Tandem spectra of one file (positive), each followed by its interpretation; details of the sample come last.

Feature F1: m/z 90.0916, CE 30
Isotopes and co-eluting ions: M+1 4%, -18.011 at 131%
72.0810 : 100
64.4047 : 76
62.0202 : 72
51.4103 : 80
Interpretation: The ion is C4H12NO+. A better scan would help confirm this. Some main peaks are unassigned, so the spectrum may be mixed. Eluted at 10.5 min.

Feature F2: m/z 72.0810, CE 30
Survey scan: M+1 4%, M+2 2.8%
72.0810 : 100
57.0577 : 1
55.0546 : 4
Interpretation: The ion is C4H10N+. Estimated probability 1.00. Eluted at 10.5 min.
Annotated peaks: 72.0810 = C4H10N+ (precursor); 55.0546 = C4H7+ (loss of NH3)

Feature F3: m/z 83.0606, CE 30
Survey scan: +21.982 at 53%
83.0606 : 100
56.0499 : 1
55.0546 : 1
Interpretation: Ion C4H7N2+, likely [M+H]+ of C4H6N2; structure open. Estimated probability 0.93. Eluted at 10.5 min.
Annotated peaks: 83.0606 = C4H7N2+ (precursor); 56.0499 = C3H6N+ (loss of HCN)
Candidates for C4H6N2 [M+H]+, with the chance of each: Fomepizole, Cc1cn[nH]c1: 35%; 4-methylimidazole, Cc1cnc[nH]1: 5%; N-methylpyrazole, Cn1cccn1: 4%; 5-methyl-1H-pyrazole, Cc1ccn[nH]1: 3%; 1-Methylimidazole, Cn1ccnc1: 3%; other: 50%

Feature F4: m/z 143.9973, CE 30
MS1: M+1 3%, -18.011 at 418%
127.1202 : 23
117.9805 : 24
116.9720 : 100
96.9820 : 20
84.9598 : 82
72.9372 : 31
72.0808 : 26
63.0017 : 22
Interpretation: Reads as inorganic or metal-containing ion. Estimated probability 0.65. Eluted at 10.5 min.

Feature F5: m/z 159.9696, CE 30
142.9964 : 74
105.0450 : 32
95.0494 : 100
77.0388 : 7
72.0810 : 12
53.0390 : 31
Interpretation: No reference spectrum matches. Formula: undetermined. The spectrum may be mixed. Eluted at 10.5 min.

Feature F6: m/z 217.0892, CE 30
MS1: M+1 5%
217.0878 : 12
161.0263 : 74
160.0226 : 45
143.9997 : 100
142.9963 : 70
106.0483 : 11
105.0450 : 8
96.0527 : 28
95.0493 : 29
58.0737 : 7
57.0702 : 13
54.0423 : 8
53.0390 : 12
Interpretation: Reads as magnesium adduct ion (MgC4H16N3O4Na+). Estimated probability 0.55. Eluted at 10.6 min.

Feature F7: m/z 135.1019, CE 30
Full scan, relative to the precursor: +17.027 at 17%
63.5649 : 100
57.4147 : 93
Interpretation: The ion is C6H15O3+. A better scan would help confirm this. Some main peaks are unassigned, so the spectrum may be mixed. Eluted at 10.6 min.

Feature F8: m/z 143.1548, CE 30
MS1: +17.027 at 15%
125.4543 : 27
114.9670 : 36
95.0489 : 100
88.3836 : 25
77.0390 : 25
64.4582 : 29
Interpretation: The ion is C8H19N2+. A better scan would help confirm this. Some main peaks are unassigned, so the spectrum may be mixed. Eluted at 10.6 min.

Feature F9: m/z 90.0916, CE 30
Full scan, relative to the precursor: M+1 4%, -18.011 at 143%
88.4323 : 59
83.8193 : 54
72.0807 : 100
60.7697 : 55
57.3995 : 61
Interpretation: The ion is C4H12NO+. A better scan would help confirm this. Some main peaks are unassigned, so the spectrum may be mixed. Eluted at 10.6 min.

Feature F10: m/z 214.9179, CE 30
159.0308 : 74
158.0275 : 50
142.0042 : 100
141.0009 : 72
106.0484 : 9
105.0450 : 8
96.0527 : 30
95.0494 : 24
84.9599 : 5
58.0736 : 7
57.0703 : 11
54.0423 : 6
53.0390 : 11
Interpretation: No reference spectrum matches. Formula: undetermined. The spectrum may be mixed. Eluted at 10.6 min.

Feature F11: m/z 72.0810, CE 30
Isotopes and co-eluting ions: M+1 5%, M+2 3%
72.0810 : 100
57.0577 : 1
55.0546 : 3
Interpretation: Ion C4H10N+, likely [M+H]+ of C4H9N; structure open. Estimated probability 0.92. Eluted at 10.6 min.
Annotated peaks: 72.0810 = C4H10N+ (precursor); 55.0546 = C4H7+ (loss of NH3)
Candidates, with the chance of each: Pyrrolidine, C1CCNC1 as [M+H]+: 25%; 1-amino-2-methylpropan-2-ol, CC(C)(O)CN as [M+H-H2O]+: 5%; other: 70%

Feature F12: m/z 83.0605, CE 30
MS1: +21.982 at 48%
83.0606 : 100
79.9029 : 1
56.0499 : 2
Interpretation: Ion C4H7N2+, likely [M+H]+ of C4H6N2; structure open. A better scan would help confirm this. Estimated probability 0.86. Eluted at 10.6 min.
Annotated peaks: 83.0606 = C4H7N2+ (precursor); 56.0499 = C3H6N+ (loss of HCN)
Candidates for C4H6N2 [M+H]+, with the chance of each: Fomepizole, Cc1cn[nH]c1: 31%; 4-methylimidazole, Cc1cnc[nH]1: 5%; N-methylpyrazole, Cn1cccn1: 3%; 5-methyl-1H-pyrazole, Cc1ccn[nH]1: 3%; 1-Methylimidazole, Cn1ccnc1: 3%; other: 55%

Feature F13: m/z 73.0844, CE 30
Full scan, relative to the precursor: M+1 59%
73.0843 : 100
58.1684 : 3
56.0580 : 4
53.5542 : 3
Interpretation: The ion is C4H10N+. The selected precursor is its M+1 isotope peak. Eluted at 10.6 min.

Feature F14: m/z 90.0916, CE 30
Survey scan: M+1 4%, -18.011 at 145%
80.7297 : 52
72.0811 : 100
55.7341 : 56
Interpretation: The ion is C4H12NO+. A better scan would help confirm this. Eluted at 10.6 min.

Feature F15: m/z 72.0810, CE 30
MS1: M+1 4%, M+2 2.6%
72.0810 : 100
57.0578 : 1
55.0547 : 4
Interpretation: Ion C4H10N+, likely [M+H]+ of C4H9N; structure open. Estimated probability 0.92. Eluted at 10.6 min.
Annotated peaks: 72.0810 = C4H10N+ (precursor); 55.0547 = C4H7+ (loss of NH3)
Candidates, with the chance of each: Pyrrolidine, C1CCNC1 as [M+H]+: 25%; 1-amino-2-methylpropan-2-ol, CC(C)(O)CN as [M+H-H2O]+: 5%; other: 70%

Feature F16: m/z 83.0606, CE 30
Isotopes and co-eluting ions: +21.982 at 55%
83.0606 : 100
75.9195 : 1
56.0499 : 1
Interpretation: Ion C4H7N2+, likely [M+H]+ of C4H6N2; structure open. A better scan would help confirm this. Estimated probability 0.86. Eluted at 10.7 min.
Annotated peaks: 83.0606 = C4H7N2+ (precursor); 56.0499 = C3H6N+ (loss of HCN)
Candidates for C4H6N2 [M+H]+, with the chance of each: Fomepizole, Cc1cn[nH]c1: 31%; 4-methylimidazole, Cc1cnc[nH]1: 5%; N-methylpyrazole, Cn1cccn1: 3%; 5-methyl-1H-pyrazole, Cc1ccn[nH]1: 3%; 1-Methylimidazole, Cn1ccnc1: 3%; other: 55%

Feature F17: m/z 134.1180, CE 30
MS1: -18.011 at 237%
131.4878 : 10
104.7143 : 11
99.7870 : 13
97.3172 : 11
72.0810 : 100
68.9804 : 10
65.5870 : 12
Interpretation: Ion C6H16NO2+, likely [M+H]+ of C6H15NO2; structure open. Estimated probability 0.87. Eluted at 10.7 min.
Annotated peaks: 72.0810 = C4H10N+ (loss of C2H6O2)

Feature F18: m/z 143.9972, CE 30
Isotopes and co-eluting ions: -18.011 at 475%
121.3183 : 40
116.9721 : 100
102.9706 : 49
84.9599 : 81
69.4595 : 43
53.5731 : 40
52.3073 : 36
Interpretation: Reads as inorganic or metal-containing ion. A better scan would help confirm this. Estimated probability 0.78. Eluted at 10.7 min.

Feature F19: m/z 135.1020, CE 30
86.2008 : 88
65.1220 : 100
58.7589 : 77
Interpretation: The ion is C6H15O3+. A better scan would help confirm this. Some main peaks are unassigned, so the spectrum may be mixed. Eluted at 10.7 min.

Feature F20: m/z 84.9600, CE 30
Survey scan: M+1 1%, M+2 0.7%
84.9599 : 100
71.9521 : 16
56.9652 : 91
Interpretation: Reads as inorganic or metal-containing ion. Estimated probability 0.80. Eluted at 10.7 min.

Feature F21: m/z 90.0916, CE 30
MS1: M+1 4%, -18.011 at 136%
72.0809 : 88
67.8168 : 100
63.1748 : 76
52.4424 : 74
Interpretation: The ion is C4H12NO+. A better scan would help confirm this. Some main peaks are unassigned, so the spectrum may be mixed. Eluted at 10.7 min.

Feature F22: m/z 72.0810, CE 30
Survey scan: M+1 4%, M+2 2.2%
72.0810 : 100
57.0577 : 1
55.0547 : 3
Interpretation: The ion is C4H10N+. Estimated probability 1.00. Eluted at 10.7 min.
Annotated peaks: 72.0810 = C4H10N+ (precursor); 55.0547 = C4H7+ (loss of NH3)

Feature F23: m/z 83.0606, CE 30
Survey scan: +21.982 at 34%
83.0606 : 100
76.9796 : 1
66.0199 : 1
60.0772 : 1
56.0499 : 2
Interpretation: Ion C4H7N2+, likely [M+H]+ of C4H6N2; structure open. Eluted at 10.7 min.

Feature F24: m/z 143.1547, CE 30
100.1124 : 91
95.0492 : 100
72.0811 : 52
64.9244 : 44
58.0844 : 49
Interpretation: The ion is C8H19N2+. Some main peaks are unassigned, so the spectrum may be mixed. Eluted at 10.7 min.

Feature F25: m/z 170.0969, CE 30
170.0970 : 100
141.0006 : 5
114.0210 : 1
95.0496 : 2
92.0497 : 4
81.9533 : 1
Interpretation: Tentative composition C12H12N+. Eluted at 10.7 min.

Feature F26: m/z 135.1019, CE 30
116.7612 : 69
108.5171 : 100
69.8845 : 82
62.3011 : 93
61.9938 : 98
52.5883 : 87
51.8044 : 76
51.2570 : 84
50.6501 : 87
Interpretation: Tentative composition C6H15O3+. A better scan would help confirm this. Some main peaks are unassigned, so the spectrum may be mixed. Eluted at 10.8 min.

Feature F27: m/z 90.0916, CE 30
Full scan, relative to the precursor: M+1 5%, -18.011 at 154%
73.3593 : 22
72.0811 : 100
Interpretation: Ion C4H12NO+, likely [M+H]+ of C4H11NO; structure open. A better scan would help confirm this. Estimated probability 0.80. Eluted at 10.8 min.
Annotated peaks: 72.0811 = C4H10N+ (loss of H2O)
Candidates for C4H11NO [M+H]+, with the chance of each: Dimethylethanolamine, CN(C)CCO: 19%; 2-(ethylamino)ethanol, CCNCCO: 3%; other: 78%

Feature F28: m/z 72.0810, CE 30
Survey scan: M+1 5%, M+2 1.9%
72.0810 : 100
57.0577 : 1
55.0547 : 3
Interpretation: Ion C4H10N+, likely [M+H]+ of C4H9N; structure open. Estimated probability 0.92. Eluted at 10.8 min.
Annotated peaks: 72.0810 = C4H10N+ (precursor); 55.0547 = C4H7+ (loss of NH3)
Candidates, with the chance of each: Pyrrolidine, C1CCNC1 as [M+H]+: 25%; 1-amino-2-methylpropan-2-ol, CC(C)(O)CN as [M+H-H2O]+: 5%; other: 70%

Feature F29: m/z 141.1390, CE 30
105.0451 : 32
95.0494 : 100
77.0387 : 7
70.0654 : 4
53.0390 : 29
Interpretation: Ion C8H17N2+, likely [M+H]+ of C8H16N2; structure open. Some main peaks are unassigned, so the spectrum may be mixed. The spectrum may be mixed. Eluted at 10.8 min.

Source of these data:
Species: Homo sapiens
Instrument: Thermo Q Exactive Plus Orbitrap
Method: HILIC, positive mode
Time: time point 4
Material: jejunum lumen supernatant
This injection: factor: Time point 4
Project: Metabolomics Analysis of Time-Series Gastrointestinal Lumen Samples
